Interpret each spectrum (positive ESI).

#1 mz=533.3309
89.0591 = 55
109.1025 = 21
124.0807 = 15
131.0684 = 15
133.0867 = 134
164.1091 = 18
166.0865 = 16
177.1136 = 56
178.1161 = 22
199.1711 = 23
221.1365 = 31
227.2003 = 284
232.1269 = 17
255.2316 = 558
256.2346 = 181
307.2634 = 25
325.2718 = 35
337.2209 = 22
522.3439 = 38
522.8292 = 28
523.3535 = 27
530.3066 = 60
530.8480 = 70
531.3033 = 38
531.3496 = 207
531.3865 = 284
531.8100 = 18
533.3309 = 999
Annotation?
Tentative composition C27H49O10+. This spectrum alone may not be enough to confirm it. Retention time: 407 s.
Fragment ions: 533.3309 = precursor; 325.2718 = C20H37O3+; 307.2634 = C20H35O2+; 255.2316 = C16H31O2+; 227.2003 = C14H27O2+; 221.1365 = C10H21O5+; 133.0867 = C6H13O3+; 89.0591 = C4H9O2+

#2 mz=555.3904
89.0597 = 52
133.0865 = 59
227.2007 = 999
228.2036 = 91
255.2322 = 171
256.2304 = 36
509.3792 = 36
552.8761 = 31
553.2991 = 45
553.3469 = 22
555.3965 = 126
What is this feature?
Low-mass fragments fit 133.0865 C6H13O3+, 89.0597 C4H9O2+. No formula scored well. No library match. Retention time: 407 s.

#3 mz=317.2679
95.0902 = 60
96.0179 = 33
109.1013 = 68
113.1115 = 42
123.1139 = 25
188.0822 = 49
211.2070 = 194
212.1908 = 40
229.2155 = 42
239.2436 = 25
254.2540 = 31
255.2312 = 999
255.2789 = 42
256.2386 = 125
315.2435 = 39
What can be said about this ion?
Tentative composition C18H37O4+. This scan alone may not settle the call. Retention time: 423 s.
Fragment ions: 255.2312 = C16H31O2+ (loss of C2H6O2); 229.2155 = C14H29O2+ (loss of C4H8O2); 109.1013 = C8H13+
Ranked candidates for C18H36O4 [M+H]+: 2-(2-hydroxyethoxy)ethyl tetradecanoate, CCCCCCCCCCCCCC(=O)OCCOCCO: 0.29; 2-[12-(1,3-dioxolan-2-yl)-2-methyldodecan-2-yl]oxyethanol, CC(C)(CCCCCCCCCCC1OCCO1)OCCO: 0.03; not listed: 0.68

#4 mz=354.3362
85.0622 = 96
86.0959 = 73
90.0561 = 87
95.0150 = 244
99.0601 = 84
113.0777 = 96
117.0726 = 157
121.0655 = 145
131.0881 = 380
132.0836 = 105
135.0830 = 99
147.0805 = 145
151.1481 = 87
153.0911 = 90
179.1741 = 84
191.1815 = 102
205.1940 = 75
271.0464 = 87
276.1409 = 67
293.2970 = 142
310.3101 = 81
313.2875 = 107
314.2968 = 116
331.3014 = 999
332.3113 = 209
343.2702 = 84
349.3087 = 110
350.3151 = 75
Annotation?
Low-mass fragments fit 151.1481 C11H19+, 121.0655 C8H9O+, 86.0959 C5H12N+. No formula scored well. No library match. Retention time: 437 s.

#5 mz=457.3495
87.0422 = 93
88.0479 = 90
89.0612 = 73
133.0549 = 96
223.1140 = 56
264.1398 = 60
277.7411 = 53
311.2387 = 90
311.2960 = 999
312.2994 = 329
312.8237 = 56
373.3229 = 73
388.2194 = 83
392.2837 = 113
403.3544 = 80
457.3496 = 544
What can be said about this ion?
Tentative composition C26H49O6+. This scan alone may not settle the call. Retention time: 487 s.

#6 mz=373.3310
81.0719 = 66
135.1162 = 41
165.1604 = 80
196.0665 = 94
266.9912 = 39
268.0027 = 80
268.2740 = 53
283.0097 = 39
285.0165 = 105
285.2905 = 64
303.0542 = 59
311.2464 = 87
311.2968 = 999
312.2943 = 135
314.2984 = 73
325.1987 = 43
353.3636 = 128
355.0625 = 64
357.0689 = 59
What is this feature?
C22H45O4+; most likely C22H44O4 as [M+H]+. No structure assigned. Retention time: 497 s.

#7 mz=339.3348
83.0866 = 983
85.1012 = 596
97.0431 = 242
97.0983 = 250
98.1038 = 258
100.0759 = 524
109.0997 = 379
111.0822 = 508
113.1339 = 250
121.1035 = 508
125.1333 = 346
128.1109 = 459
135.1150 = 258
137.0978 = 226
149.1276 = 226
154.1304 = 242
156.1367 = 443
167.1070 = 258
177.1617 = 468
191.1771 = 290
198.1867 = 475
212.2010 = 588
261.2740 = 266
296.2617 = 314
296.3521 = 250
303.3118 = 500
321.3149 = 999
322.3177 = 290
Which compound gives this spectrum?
Tentative composition C21H43N2O+. This scan alone may not settle the call. Retention time: 509 s.

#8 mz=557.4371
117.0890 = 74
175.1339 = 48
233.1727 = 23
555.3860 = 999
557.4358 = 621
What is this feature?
Tentative composition C30H62NaO7+. Another ion of the same compound would help confirm this. Retention time: 512 s.

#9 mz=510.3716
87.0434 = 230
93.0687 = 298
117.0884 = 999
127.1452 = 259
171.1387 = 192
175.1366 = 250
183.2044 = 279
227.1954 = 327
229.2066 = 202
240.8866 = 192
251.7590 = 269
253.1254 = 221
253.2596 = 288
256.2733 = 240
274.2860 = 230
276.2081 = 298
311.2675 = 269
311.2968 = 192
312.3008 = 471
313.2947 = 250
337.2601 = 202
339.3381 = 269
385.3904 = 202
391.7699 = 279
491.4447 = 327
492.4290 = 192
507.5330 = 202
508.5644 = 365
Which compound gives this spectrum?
Low-mass fragments fit 171.1387 C10H19O2+, 87.0434 C4H7O2+. No formula scored well. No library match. Retention time: 513 s.

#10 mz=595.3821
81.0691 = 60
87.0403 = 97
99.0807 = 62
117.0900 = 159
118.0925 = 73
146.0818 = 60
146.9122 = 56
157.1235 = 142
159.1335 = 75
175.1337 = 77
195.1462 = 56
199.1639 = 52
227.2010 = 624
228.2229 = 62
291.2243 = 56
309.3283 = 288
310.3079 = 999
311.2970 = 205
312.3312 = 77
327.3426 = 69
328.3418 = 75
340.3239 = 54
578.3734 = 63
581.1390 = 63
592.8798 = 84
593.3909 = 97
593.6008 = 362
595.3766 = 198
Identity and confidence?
Low-mass fragments fit 146.0818 C6H12NO3+, 99.0807 C6H11O+, 81.0691 C6H9+. No formula scored well. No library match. Retention time: 516 s.

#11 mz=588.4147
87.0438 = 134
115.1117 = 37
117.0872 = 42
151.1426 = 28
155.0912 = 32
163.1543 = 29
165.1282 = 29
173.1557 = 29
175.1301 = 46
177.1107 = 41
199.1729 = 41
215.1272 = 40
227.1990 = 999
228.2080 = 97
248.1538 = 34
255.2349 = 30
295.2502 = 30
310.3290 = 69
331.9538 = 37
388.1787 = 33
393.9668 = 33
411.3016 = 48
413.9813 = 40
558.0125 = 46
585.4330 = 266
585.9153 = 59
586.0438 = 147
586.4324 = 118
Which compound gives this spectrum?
Tentative composition C31H58NO9+. This scan alone may not settle the call. Retention time: 518 s.
Fragment ions: 227.1990 = C14H27O2+; 215.1272 = C11H19O4+; 87.0438 = C4H7O2+

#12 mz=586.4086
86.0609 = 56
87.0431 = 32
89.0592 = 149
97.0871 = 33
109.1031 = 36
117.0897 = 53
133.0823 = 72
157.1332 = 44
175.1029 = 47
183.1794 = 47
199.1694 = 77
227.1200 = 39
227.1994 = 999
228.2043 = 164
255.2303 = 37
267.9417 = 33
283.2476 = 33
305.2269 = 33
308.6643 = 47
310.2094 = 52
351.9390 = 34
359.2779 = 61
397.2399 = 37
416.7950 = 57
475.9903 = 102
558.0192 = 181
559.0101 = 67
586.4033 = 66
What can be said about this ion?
Low-mass fragments fit 89.0592 C4H9O2+, 86.0609 C4H8NO+. No formula scored well. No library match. Retention time: 519 s.

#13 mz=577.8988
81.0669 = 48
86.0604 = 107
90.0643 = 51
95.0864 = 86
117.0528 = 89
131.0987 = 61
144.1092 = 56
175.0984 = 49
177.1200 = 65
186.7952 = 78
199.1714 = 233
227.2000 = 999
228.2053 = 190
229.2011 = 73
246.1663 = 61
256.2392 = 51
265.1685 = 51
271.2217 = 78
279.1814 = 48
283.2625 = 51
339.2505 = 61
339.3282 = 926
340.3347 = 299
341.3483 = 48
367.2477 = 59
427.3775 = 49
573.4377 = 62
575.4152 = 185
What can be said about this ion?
Low-mass fragments fit 95.0864 C7H11+, 86.0604 C4H8NO+. No formula scored well. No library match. Retention time: 520 s.

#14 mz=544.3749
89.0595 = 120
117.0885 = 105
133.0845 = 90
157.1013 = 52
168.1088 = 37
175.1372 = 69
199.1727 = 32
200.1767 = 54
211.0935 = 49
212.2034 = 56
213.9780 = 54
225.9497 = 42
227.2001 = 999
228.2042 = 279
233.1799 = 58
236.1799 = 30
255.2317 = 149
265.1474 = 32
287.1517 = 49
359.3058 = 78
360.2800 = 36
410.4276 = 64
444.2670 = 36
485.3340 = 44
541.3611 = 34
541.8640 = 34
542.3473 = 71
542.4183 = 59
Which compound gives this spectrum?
Low-mass fragments fit 157.1013 C12H13+, 89.0595 C4H9O2+. No formula scored well. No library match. Retention time: 522 s.

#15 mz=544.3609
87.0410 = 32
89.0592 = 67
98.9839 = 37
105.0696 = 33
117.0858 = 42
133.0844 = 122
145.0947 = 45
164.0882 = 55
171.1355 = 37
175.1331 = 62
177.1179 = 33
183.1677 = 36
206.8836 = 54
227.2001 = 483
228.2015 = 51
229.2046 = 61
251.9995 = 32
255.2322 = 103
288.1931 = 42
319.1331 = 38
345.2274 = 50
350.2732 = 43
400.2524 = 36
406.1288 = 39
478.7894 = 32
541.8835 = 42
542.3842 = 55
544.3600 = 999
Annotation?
Low-mass fragments fit 105.0696 C8H9+, 89.0592 C4H9O2+. No formula scored well. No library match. Retention time: 524 s.

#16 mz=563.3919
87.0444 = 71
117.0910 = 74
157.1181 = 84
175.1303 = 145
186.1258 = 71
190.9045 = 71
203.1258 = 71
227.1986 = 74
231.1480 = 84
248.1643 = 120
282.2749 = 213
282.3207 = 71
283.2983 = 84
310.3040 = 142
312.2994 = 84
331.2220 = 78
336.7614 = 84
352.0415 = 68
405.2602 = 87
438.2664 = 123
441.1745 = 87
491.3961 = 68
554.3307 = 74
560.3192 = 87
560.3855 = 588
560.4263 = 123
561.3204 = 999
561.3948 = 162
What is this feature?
Tentative composition C33H55O7+. This scan alone may not settle the call. Much of the strong signal is not assigned to this ion. Retention time: 535 s.

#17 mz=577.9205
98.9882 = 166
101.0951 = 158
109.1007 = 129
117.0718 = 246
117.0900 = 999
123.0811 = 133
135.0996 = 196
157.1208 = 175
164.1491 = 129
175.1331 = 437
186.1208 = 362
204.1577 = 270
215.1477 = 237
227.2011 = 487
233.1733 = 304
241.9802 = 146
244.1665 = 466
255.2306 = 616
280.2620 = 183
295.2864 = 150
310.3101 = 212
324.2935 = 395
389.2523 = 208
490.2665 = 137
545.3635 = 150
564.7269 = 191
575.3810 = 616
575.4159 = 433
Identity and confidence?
Low-mass fragments fit 123.0811 C8H11O+, 109.1007 C8H13+. No formula scored well. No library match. Retention time: 549 s.

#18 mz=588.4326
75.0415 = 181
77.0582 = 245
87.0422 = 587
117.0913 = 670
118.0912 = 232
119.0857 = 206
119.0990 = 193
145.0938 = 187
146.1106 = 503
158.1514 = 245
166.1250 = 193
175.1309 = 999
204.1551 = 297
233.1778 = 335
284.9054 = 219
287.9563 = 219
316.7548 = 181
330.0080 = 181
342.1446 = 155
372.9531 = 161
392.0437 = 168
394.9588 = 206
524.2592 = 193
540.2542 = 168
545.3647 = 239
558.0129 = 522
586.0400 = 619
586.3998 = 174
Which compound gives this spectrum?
Low-mass fragments fit 119.0857 C9H11+, 117.0913 C6H13O2+. No formula scored well. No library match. Retention time: 558 s.

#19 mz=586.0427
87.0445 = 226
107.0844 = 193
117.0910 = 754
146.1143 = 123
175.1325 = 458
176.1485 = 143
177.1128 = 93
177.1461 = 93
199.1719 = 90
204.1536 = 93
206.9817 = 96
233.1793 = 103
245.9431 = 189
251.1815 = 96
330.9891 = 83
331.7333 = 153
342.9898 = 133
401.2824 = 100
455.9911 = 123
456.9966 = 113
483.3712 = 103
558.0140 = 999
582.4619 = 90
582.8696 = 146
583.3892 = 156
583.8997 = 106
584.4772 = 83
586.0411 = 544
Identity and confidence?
Low-mass fragments fit 117.0910 C6H13O2+, 87.0445 C4H7O2+. No formula scored well. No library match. Retention time: 559 s.

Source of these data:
Sample origin: Homo sapiens
Mass spectrometer: maXis
Study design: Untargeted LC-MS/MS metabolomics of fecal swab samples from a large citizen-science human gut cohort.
Material: feces
Clinical group: healthy
Extract: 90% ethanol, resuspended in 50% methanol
Project: AmericanGut3K dataset
